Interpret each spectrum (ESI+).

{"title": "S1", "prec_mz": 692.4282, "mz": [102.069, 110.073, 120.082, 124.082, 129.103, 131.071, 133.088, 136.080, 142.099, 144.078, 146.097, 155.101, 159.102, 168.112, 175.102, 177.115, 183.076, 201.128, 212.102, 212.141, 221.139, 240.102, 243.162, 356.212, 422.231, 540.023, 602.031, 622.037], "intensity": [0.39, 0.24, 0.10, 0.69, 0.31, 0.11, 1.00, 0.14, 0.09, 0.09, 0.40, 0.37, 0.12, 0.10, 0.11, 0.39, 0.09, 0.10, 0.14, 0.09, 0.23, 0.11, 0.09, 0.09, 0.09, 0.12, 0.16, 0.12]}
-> Low-mass fragments fit 146.097 C10H12N+. RT 315 s.

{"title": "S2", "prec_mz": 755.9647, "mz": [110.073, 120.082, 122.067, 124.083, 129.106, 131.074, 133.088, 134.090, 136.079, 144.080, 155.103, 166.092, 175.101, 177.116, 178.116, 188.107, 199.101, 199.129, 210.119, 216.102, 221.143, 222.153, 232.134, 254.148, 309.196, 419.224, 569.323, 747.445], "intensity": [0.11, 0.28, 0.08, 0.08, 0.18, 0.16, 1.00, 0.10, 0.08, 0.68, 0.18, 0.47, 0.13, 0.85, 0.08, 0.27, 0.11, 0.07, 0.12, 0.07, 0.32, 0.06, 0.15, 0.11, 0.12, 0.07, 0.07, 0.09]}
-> No confident match or formula. RT 319 s.

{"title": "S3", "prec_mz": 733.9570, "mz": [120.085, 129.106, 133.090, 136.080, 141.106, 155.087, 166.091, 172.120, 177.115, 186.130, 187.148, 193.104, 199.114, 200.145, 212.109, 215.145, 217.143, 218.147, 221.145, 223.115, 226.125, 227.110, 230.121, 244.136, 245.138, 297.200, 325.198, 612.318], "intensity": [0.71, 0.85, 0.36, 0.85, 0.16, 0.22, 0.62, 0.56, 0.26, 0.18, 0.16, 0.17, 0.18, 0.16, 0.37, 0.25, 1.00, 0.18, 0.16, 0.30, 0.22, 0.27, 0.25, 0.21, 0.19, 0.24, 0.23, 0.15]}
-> Low-mass fragments fit 155.087 C12H11+. RT 318 s.

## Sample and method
Organism or sample type: Homo sapiens
Acquired on: maXis
Study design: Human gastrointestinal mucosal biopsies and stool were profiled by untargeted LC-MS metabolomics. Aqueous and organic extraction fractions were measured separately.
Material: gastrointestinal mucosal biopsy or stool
Method: aqueous extract, maXis
Project: Human dataset
Keywords: Human, Gastrointestinal tract
